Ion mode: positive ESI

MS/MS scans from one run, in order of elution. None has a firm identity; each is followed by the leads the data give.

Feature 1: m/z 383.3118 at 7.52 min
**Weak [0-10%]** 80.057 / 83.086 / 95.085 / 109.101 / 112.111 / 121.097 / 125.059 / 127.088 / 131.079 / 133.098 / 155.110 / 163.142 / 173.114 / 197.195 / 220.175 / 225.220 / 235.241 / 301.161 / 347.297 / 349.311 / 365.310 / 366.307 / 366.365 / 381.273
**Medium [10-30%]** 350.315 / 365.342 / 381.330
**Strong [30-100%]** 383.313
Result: Fragments with one fitting formula: 121.097 C4H13N2O2+, 109.101 C8H13+, 95.085 C7H11+.

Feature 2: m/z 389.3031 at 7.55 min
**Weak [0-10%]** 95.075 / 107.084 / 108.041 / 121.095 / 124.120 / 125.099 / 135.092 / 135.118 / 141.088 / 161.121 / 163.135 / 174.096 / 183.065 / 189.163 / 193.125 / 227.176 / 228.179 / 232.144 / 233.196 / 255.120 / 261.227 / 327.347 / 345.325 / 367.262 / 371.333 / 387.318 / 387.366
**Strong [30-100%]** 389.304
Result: Ion formula probably C23H42NaO3+. This ion alone may not settle the call.

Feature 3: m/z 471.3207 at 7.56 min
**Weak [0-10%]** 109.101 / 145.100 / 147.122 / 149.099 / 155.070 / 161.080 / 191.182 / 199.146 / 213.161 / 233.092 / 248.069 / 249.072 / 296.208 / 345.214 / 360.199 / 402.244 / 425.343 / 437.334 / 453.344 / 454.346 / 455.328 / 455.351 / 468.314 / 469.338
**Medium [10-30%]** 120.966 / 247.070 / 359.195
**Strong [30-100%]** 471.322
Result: Ion formula C24H49NaO5P+; adduct and structure open.

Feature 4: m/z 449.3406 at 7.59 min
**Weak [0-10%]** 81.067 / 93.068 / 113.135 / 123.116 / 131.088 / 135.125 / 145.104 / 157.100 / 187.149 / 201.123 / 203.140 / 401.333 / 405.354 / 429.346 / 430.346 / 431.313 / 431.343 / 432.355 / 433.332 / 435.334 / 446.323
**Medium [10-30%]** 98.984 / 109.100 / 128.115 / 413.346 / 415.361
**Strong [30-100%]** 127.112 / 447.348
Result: Ion formula probably C24H50O5P+. This ion alone may not settle the call.
Peak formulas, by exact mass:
98.984: H4O4P+
109.100: C8H13+
123.116: C9H15+
127.112: C8H15O+
157.100: C12H13+
187.149: C14H19+

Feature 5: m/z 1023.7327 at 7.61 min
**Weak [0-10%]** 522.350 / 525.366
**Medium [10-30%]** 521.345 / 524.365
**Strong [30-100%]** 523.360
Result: Ion formula probably C56H104NaO14+. Much of the strong signal is not assigned to this ion.

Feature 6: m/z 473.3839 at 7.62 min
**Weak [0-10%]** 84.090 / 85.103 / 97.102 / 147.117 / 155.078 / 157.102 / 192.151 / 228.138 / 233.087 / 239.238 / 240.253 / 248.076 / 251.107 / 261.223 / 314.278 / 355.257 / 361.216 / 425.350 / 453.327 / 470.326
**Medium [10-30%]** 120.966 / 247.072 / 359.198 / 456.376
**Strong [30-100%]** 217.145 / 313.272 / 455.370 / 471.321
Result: Ion formula C27H53O6+; adduct and structure open. This scan alone may not settle the call.

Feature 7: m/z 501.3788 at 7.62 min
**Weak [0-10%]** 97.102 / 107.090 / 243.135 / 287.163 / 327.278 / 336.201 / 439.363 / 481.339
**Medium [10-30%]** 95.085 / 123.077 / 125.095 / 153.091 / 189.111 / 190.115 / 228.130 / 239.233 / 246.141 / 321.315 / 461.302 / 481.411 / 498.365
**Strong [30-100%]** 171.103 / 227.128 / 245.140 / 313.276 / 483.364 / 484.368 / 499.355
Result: Ion formula C28H53O7+; adduct and structure open. This scan alone may not settle the call.

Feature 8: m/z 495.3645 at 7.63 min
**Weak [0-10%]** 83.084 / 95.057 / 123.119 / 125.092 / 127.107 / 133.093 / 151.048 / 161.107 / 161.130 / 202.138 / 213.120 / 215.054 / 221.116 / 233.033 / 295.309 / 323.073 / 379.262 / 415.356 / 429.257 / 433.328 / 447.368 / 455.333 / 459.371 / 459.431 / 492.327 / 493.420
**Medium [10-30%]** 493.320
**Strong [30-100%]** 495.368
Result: Fragments with one fitting formula: 161.107 C10H13N2+.

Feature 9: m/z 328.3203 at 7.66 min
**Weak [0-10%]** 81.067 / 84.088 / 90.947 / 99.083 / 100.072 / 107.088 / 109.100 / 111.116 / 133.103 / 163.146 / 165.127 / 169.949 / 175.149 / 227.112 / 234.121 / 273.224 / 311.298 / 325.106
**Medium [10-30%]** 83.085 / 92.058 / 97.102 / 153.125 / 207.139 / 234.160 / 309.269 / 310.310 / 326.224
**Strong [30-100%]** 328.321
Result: Ion formula C20H42NO2+; adduct and structure open.

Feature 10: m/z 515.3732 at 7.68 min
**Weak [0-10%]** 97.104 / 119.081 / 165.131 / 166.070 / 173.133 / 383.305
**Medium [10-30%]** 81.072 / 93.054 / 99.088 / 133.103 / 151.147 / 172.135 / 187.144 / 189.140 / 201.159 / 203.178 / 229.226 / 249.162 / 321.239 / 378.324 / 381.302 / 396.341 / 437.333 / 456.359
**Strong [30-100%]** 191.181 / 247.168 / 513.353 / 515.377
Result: Fragments with one fitting formula: 173.133 C13H17+, 151.147 C11H19+, 119.081 C4H11N2O2+, 93.054 C3H9O3+.

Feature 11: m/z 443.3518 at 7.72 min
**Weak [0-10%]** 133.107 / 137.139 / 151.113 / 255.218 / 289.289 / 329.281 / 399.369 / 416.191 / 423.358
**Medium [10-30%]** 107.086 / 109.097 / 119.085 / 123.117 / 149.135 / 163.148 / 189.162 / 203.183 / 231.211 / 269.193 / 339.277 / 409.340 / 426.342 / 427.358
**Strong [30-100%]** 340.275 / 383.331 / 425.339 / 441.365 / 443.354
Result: Mass differences fit C2H4O2 to 383.331. Fragments with one fitting formula: 163.148 C12H19+, 123.117 C9H15+, 119.085 C9H11+.

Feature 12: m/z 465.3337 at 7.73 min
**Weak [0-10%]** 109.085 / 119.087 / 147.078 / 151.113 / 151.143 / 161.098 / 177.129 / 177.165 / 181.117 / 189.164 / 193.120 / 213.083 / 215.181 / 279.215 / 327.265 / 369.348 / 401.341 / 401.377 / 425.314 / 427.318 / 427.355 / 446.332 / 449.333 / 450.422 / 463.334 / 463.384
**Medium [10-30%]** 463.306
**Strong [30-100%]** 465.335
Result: Ion formula C29H46NaO3+; adduct and structure open. This ion alone may not settle the call.

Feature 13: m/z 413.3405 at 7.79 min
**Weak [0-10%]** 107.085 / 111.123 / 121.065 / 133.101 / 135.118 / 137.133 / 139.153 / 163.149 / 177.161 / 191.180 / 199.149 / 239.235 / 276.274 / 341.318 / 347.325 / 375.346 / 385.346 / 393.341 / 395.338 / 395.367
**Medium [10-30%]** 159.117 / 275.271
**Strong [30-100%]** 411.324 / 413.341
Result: Ion formula C28H45O2+; adduct and structure open. This scan alone may not settle the call.

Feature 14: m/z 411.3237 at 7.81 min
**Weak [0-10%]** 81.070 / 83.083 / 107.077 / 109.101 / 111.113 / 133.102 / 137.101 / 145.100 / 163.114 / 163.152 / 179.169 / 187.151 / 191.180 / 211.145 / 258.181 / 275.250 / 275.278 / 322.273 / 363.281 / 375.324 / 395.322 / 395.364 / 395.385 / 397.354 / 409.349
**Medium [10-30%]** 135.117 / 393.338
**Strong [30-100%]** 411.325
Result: Fragments with one fitting formula: 135.117 C10H15+, 109.101 C8H13+, 81.070 C6H9+.

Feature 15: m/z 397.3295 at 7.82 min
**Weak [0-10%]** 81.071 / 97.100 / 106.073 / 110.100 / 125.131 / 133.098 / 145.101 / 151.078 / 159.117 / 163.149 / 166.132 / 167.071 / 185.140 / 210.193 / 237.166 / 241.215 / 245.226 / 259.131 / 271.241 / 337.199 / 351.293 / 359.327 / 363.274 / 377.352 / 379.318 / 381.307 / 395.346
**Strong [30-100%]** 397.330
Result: Ion formula C22H46NaO4+; adduct and structure open. This ion alone may not settle the call.
